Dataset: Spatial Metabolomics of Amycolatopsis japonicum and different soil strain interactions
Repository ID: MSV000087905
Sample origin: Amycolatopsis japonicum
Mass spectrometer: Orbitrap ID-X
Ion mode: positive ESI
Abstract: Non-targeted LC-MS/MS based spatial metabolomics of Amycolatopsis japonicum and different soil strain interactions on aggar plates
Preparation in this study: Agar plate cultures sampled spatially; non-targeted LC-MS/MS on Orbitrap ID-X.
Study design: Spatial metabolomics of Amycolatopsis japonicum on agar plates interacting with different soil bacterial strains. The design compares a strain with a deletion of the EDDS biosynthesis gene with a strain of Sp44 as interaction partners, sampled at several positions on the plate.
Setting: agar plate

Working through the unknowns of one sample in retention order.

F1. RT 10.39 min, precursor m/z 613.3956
79.0543 → 7 C6H7+; 81.0696 → 19 C6H9+; 83.0491 → 5 C5H7O+; 89.0595 → 17 C4H9O2+; 93.0698 → 13 C7H9+; 97.1010 → 8 C7H13+; 107.0854 → 17 C8H11+; 111.0813 → 5 C7H11O+; 116.9341 → 5; 121.1012 → 14 C9H13+; 125.0592 → 11 C7H9O2+; 125.0959 → 53 C8H13O+; 133.0861 → 7 C6H13O3+; 139.1120 → 11 C9H15O+; 143.0705 → 21 C7H11O3+; 163.1121 → 11 C11H15O+; 167.1076 → 22; 181.1226 → 100 C11H17O2+; 185.1171 → 12 C10H17O3+; 195.1381 → 27 C12H19O2+; 199.1329 → 54 C11H19O3+; 213.1489 → 53 C12H21O3+; 360.7614 → 5; 440.2797 → 5; 475.1545 → 6; 515.1825 → 5; 531.2178 → 8; 606.0416 → 5
Ion C33H57O10+, likely [M+H]+ of C33H56O10; structure open. (p = 0.83).
Possible structures for C33H56O10 [M+H]+ (probability): CCOC(=O)C(C)C1CCC(CC(C)OC(=O)C(C)C2CCC(CC(C)OC(=O)C(C)C3CCC(CC(O)CC)O3)O2)O1 (in silico): 15% | not listed: 85%

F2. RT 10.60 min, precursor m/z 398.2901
81.0698 → 7 C6H9+; 84.0442 → 60 C4H6NO+; 89.0594 → 8; 95.0855 → 9 C7H11+; 102.0548 → 33 C4H8NO2+; 115.9641 → 10; 126.0235 → 6; 130.0498 → 100 C5H8NO3+; 148.0604 → 83 C5H10NO4+; 200.8995 → 6; 370.3363 → 7
A weak lead: FA 17:1 amide of glutamic acid, C22H39NO5, [M+H]+. (p = 0.52)

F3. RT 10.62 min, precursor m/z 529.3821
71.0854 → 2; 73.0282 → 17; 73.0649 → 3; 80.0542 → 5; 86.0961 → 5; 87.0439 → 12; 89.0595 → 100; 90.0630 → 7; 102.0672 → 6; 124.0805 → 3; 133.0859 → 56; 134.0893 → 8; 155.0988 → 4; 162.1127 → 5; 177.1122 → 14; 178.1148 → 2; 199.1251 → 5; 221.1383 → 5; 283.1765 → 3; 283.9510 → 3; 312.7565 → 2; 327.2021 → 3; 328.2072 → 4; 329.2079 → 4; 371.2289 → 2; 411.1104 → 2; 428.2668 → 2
By mass alone: 133.0859 C6H13O3+, 89.0595 C4H9O2+, 87.0439 C4H7O2+, 86.0961 C5H12N+, 73.0282 C3H5O2+. Commonly read as 133.0859 (polyethylene glycol unit), 89.0595 (polyethylene glycol unit), though other structures fit.
